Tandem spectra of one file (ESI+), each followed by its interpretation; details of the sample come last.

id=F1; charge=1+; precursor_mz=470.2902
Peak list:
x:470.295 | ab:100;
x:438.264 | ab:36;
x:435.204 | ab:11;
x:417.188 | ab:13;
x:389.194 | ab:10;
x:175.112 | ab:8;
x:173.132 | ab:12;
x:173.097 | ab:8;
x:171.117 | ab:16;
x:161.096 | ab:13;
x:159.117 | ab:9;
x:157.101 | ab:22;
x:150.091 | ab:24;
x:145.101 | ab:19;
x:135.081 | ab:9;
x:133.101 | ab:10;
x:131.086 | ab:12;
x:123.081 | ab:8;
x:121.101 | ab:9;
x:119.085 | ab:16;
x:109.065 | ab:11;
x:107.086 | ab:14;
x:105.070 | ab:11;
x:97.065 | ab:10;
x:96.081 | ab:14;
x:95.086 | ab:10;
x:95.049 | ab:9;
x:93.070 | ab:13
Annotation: Losses from the precursor: CH4O to 438.264. Ranked ion formulas (unconfirmed): C28H40NO5+ 0.73. Assuming C28H40NO5+: fragment formulas: 438.264 C27H36NO4+, 157.101 C12H13+, 150.091 C9H12NO+. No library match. RT = 7.4 min

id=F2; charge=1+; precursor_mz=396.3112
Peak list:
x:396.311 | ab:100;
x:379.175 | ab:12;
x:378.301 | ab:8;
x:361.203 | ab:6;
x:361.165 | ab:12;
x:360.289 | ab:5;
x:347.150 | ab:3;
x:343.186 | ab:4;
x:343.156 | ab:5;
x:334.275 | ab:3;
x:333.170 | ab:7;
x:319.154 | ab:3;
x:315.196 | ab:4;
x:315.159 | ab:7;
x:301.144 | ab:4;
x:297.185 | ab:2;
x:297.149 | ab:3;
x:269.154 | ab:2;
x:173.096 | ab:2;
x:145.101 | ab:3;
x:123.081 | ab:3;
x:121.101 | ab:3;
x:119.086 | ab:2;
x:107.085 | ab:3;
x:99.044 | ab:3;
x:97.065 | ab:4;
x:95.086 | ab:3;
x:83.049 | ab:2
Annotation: Losses from the precursor: H2O to 378.301, 2 H2O to 360.289. Fragments: 378.301 C23H40NO3+, 360.289 C23H38NO2+, 97.065 C6H9O+. Best ion formula, uncertain: C23H42NO4+. RT = 7.3 min

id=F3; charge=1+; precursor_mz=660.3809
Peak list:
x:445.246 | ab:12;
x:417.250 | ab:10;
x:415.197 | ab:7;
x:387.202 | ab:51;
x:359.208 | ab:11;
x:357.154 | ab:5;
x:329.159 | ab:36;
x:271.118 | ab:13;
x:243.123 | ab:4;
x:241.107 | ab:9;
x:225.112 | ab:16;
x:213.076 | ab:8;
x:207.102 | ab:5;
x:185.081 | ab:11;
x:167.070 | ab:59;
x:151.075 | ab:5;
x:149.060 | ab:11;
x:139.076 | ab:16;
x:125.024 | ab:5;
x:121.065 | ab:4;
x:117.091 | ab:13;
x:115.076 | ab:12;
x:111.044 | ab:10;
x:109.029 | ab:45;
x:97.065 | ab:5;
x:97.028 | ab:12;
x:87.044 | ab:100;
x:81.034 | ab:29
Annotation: Small ions: 167.070 C9H11O3+, 109.029 C6H5O2+, 87.044 C4H7O2+. No confident formula. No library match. RT = 7.4 min

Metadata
Source given for the study: environmental samples
Acquired on: Q Exactive
Sample: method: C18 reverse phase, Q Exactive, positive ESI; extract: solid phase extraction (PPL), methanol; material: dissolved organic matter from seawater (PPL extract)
Data set: Lab ETNP 2017 and 2018
Keywords: DOM, marine metabolomes
